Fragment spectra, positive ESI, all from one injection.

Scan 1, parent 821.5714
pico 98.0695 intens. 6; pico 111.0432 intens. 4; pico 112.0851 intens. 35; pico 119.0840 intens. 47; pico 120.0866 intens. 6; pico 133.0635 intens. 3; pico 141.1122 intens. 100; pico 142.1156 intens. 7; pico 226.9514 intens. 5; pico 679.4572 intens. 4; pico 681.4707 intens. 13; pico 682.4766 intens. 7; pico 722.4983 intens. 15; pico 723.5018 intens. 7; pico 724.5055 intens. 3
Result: Small ions: 119.0840 C9H11+, 112.0851 C5H10N3+, 98.0695 C4H8N3+. No formula scored well. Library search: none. Observed at 13.8 min.

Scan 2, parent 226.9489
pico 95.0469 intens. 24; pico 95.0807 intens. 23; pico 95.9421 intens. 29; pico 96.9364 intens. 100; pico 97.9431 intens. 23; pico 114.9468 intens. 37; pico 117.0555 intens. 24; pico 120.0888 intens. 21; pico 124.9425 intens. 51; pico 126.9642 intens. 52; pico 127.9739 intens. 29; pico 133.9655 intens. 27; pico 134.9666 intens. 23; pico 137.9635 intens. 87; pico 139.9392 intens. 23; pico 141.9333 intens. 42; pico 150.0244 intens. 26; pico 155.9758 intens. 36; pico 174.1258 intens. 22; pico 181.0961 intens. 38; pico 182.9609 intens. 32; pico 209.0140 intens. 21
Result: No formula scored well. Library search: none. Observed at 14.3 min.

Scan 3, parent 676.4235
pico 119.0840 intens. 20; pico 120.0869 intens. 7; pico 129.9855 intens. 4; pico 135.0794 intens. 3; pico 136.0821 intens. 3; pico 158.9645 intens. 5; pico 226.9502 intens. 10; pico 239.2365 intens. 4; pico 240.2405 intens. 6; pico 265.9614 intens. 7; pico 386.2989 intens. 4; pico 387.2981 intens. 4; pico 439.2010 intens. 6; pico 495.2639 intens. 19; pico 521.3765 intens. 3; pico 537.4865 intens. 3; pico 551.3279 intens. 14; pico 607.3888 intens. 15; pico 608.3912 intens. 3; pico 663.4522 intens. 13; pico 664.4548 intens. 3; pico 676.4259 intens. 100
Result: Small ions: 135.0794 C9H11O+, 119.0840 C9H11+. No formula scored well. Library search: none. Observed at 15.0 min.

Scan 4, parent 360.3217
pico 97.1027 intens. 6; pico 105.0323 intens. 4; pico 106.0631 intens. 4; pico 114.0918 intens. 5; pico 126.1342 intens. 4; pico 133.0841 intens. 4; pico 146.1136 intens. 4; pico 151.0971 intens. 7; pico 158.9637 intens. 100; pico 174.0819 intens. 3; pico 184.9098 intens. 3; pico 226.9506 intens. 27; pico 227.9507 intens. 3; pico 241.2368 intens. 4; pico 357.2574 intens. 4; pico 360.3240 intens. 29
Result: The ion is C22H43NNaO+. Another ion of the same compound would help confirm this. Some main peaks are unassigned, so the spectrum may be mixed. Observed at 14.3 min.

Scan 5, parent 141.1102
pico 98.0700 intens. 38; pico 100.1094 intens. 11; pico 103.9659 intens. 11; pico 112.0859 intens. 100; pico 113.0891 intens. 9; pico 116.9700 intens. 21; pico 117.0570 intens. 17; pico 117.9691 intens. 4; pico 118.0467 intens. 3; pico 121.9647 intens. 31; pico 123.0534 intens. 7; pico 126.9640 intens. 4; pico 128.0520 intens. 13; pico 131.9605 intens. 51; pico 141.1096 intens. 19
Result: Likely formula C6H12N4 ([M+H]+, ion C6H13N4+). Observed at 14.2 min.

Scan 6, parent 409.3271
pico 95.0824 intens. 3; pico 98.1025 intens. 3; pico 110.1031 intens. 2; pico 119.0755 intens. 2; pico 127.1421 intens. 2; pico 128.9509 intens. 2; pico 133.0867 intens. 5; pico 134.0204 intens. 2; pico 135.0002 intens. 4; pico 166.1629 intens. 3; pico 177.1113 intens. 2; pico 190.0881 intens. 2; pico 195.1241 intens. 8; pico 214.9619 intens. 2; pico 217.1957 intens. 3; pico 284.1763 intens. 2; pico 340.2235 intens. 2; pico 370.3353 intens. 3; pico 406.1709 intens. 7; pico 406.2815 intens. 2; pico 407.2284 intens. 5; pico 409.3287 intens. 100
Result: No formula scored well. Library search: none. Observed at 14.5 min.

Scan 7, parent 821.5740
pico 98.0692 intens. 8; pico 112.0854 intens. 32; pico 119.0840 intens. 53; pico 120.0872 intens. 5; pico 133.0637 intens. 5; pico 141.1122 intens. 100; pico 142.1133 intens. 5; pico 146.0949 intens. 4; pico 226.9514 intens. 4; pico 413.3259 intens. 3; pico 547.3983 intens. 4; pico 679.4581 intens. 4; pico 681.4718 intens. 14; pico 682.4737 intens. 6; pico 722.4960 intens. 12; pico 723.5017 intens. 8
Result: Small ions: 119.0840 C9H11+, 112.0854 C5H10N3+. No formula scored well. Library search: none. Observed at 13.8 min.

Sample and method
Source: Xenorhabdus
Instrument: impact
Preparation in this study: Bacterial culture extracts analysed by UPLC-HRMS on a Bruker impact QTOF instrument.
Dataset: Xenorhabdus Photorhabdus GoetheUni
